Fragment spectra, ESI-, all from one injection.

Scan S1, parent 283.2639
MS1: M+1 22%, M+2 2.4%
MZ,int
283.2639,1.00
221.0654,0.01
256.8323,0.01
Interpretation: Ion formula C18H35O2-; adduct and structure open. A better scan would help confirm this. It comes off at 9.9 min.

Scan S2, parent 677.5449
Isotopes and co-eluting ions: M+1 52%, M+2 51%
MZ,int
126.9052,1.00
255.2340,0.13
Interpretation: Likely inorganic or metal-containing ion. Confidence 0.80. It comes off at 9.8 min.

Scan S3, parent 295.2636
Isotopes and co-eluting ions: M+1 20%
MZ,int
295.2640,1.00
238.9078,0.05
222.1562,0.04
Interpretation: Ion formula C19H35O2-; adduct and structure open. A better scan would help confirm this. It comes off at 9.7 min.

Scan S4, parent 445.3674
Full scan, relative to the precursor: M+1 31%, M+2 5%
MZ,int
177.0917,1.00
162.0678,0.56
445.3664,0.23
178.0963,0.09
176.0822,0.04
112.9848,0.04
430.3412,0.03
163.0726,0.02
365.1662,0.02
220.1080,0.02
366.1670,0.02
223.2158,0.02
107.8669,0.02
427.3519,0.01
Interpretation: Tentatively Tocopherylquinone, CC1=C(C)C(=O)C(CCC(C)(O)CCCC(C)CCCC(C)CCCC(C)C)=C(C)C1=O or a related isomer (C29H50O3, [M-H]-). A better scan would help confirm this. Confidence 0.51. It comes off at 10.1 min.
Structure candidates for C29H50O3 [M-H]-, most likely first: Tocopherylquinone, CC1=C(C)C(=O)C(CCC(C)(O)CCCC(C)CCCC(C)CCCC(C)C)=C(C)C1=O: 0.51 | CCCCCCCCCCCCCCCCC(C)(O)CCC1=C(C)C(=O)C(C)=C(C)C1=O: 0.11 | CC1=C(C)C2(O)OC(C)(CCCC(C)CCCC(C)CCCC(C)C)CCC2=C(C)C1=O: 0.04 | Cc1c(C)c2c(c(C)c1O)CCC(C)(CCCC(C)CCCC(C)CCCC(C)(C)O)O2: 0.04 | none of these: 0.30
Assigned peaks: 162.0678 C10H10O2-• | 177.0917 C11H13O2- | 445.3664 C29H49O3- precursor

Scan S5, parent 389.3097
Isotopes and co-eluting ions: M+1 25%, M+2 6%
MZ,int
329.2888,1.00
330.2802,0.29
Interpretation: Tentative composition C22H45O3S-. Another ion of the same compound would help confirm this. Confidence 0.57. It comes off at 9.7 min.
Assigned peaks: 329.2888 C20H41OS- (loss of C2H4O2)

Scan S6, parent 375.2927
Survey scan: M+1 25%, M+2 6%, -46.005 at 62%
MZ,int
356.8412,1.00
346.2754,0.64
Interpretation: Tentative composition C21H43O3S-. Another ion of the same compound would help confirm this. Much of the strong signal is not assigned to this ion. It comes off at 9.7 min.

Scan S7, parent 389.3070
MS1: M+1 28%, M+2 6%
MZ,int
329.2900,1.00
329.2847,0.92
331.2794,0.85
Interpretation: Tentative composition C25H41O3-. A better scan would help confirm this. Much of the strong signal is not assigned to this ion. It comes off at 10.0 min.

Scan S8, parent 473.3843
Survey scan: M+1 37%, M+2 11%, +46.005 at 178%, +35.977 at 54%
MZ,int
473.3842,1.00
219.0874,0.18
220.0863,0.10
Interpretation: Tentative composition C27H53O6-. Another ion of the same compound would help confirm this. Confidence 0.69. It comes off at 10.0 min.
Assigned peaks: 219.0874 C9H15O6- | 473.3842 C27H53O6- precursor

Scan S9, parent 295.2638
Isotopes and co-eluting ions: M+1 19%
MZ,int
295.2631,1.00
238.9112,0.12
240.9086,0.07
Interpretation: Ion formula C19H35O2-; adduct and structure open. A better scan would help confirm this. It comes off at 9.7 min.

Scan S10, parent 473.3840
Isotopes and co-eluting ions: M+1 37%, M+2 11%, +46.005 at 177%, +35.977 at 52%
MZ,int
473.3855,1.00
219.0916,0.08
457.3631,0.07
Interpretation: Tentative composition C27H53O6-. Another ion of the same compound would help confirm this. It comes off at 10.0 min.

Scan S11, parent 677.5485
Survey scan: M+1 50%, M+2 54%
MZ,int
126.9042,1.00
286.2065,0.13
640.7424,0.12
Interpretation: Likely inorganic or metal-containing ion. A better scan would help confirm this. Confidence 0.78. It comes off at 9.7 min.

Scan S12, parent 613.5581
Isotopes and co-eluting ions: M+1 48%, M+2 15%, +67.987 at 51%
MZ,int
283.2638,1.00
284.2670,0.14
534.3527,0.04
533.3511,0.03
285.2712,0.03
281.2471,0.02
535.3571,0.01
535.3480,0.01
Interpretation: Candidate ion formulas, none certain: C41H73O3- (44% of fragment height). If right, neutral C41H74O3, [M-H]-. It comes off at 9.9 min.

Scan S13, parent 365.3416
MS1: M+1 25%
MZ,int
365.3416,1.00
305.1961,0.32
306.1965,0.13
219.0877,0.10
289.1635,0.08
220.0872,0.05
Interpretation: Tentative composition C24H45O2-. It comes off at 9.9 min.

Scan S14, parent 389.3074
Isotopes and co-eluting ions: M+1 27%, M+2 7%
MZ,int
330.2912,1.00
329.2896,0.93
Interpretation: Ion formula C25H41O3-; adduct and structure open. A better scan would help confirm this. It comes off at 9.7 min.

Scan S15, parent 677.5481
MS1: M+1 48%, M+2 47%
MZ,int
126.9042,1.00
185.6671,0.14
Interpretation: Likely inorganic or metal-containing ion. A better scan would help confirm this. Confidence 0.78. It comes off at 10.0 min.

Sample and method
Sample origin: Asparagopsis taxiformis
MS platform: Bruker timsTOF
Study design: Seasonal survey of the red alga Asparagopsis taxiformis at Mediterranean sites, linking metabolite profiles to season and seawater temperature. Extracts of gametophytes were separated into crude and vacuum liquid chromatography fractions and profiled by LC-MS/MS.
Sample metadata: material: gametophyte thalli; sampling year: 2021; time: Summer; fractiontype: B'
Project: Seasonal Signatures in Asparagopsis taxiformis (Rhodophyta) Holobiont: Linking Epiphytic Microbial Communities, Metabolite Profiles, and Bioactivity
